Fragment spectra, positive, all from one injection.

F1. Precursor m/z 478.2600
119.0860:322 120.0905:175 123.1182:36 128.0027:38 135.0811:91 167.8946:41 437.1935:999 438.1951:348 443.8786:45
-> Low-mass fragments fit 135.0811 C9H11O+, 119.0860 C9H11+. No formula scored well. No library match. tR 292 s.

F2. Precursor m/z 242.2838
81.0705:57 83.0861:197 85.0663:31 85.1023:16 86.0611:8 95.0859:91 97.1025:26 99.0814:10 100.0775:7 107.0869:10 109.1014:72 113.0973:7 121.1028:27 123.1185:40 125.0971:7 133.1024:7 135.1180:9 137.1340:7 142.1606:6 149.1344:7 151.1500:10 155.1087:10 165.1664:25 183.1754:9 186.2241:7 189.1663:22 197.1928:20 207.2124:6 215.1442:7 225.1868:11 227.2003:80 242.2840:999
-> Best ion formula, uncertain: C16H36N+. tR 309 s.

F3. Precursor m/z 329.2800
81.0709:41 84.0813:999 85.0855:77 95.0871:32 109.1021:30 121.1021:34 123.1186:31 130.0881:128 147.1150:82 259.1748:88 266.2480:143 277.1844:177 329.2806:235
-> Low-mass fragments fit 84.0813 C5H10N+. Often a marker: 84.0813 (lysine or pipecolate immonium); isomers are possible. Formula candidates: C18H37N2O3+, score 0.34. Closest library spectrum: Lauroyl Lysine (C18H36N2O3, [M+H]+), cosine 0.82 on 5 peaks; too weak to name it. tR 257 s.

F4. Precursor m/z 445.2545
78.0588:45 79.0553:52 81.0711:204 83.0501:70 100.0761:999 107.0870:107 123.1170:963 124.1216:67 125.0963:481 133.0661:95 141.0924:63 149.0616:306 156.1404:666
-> Low-mass fragments fit 125.0963 C8H13O+, 123.1170 C9H15+, 100.0761 C5H10NO+. No formula scored well. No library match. tR 220 s.

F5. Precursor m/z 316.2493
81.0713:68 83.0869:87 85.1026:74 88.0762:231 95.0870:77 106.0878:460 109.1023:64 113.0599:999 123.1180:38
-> Best ion formula, uncertain: C17H34NO4+. tR 299 s.
Peaks:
- 88.0762 C4H10NO+
- 109.1023 C8H13+
- 113.0599 C6H9O2+

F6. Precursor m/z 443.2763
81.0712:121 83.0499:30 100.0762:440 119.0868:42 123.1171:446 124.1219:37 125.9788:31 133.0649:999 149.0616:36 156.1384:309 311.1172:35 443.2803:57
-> Low-mass fragments fit 156.1384 C9H18NO+, 123.1171 C9H15+, 100.0762 C5H10NO+. No formula scored well. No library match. tR 265 s.

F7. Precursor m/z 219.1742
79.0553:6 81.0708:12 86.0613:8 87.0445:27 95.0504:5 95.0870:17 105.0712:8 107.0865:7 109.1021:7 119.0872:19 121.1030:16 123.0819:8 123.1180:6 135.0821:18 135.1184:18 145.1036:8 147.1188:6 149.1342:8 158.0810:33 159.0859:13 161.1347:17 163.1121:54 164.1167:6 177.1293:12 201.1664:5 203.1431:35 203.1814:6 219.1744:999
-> The ion is C15H23O+. tR 321 s.

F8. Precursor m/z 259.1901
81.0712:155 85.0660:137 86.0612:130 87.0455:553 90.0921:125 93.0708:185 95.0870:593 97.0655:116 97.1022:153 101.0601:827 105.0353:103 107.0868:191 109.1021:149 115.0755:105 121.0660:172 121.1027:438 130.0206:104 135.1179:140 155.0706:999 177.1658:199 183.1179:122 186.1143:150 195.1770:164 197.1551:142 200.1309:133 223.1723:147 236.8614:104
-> The ion is C14H27O4+. tR 280 s.

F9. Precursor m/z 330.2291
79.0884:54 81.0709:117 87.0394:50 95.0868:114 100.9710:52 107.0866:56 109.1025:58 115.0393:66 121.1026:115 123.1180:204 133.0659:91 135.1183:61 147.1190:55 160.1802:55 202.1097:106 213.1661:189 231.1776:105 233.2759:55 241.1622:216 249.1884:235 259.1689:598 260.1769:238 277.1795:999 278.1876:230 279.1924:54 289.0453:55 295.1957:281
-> Best ion formula, uncertain: C17H32NO5+. A better scan would help confirm this. tR 253 s.

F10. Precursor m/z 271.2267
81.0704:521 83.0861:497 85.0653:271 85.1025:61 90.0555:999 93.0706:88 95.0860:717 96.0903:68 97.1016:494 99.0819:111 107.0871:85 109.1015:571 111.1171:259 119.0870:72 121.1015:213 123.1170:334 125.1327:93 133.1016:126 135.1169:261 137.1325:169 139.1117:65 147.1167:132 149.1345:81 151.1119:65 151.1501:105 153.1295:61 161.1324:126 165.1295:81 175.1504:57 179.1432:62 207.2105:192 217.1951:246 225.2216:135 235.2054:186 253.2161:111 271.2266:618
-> Ion C16H31O3+, likely [M+H]+ of C16H30O3; structure open. tR 315 s.
Peaks:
- 81.0704 C6H9+
- 83.0861 C6H11+
- 85.0653 C5H9O+
- 93.0706 C7H9+
- 95.0860 C7H11+
- 97.1016 C7H13+
- 109.1015 C8H13+
- 111.1171 C8H15+
- 121.1015 C9H13+
- 123.1170 C9H15+
- 125.1327 C9H17+
- 133.1016 C10H13+
- 135.1169 C10H15+
- 137.1325 C10H17+
- 139.1117 C9H15O+
- 147.1167 C11H15+
- 207.2105 C15H27+
- 217.1951 C16H25+
- 225.2216 C15H29O+
- 253.2161 C16H29O2+
- 271.2266 precursor

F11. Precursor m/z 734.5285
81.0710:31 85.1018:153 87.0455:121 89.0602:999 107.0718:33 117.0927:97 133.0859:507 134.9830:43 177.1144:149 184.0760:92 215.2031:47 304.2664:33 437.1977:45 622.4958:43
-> Ion C35H76NO14+, likely [M+NH4]+ of C35H72O14; structure open. Likely class: Organooxygen compounds. A better scan would help confirm this. tR 303 s.
Peaks:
- 85.1018 C6H13+
- 89.0602 C4H9O2+
- 133.0859 C6H13O3+
- 177.1144 C11H15NO+•
- 184.0760 C12H10NO+
Candidates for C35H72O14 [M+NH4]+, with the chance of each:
- CCCCCCCCCOCCOCCOCCOCCOCCOCCOCCOCCOCCOCCOCCOCCOCCO, p=0.39
- none of these, p=0.61

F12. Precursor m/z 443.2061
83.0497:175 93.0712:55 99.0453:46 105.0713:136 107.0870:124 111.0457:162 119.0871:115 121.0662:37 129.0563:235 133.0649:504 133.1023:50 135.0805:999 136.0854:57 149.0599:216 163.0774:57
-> Low-mass fragments fit 135.0805 C9H11O+, 83.0497 C5H7O+. No formula scored well. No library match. tR 282 s.

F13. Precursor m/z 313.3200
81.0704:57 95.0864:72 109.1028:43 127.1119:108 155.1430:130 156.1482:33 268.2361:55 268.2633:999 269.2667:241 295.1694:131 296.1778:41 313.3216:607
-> Precursor loses C2H7N to 268.2633. Low-mass fragments fit 127.1119 C8H15O+, 95.0864 C7H11+, 81.0704 C6H9+. No formula scored well. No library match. tR 298 s.

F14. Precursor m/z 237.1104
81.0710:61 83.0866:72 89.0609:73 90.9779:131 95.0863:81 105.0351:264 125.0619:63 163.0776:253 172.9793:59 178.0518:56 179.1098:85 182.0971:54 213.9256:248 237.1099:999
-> The ion is C11H18NaO4+. This ion alone may not settle the call. tR 223 s.

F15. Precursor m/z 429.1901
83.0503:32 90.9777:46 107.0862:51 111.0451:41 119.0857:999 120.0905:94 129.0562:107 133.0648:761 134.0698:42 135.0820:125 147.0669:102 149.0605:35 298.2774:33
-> Best ion formula, uncertain: C24H29O7+. tR 283 s.
Peaks:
- 107.0862 C8H11+
- 111.0451 C6H7O2+
- 119.0857 C9H11+
- 133.0648 C9H9O+

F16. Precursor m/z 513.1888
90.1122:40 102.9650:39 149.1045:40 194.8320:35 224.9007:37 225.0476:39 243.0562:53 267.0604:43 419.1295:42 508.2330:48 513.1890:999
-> Best ion formula, uncertain: C26H34KO8+. This ion alone may not settle the call. tR 281 s.

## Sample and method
MS platform: Q-Exactive
Run type: blank
Method: Q-Exactive LC-MS/MS
Title: 3D-Maize I
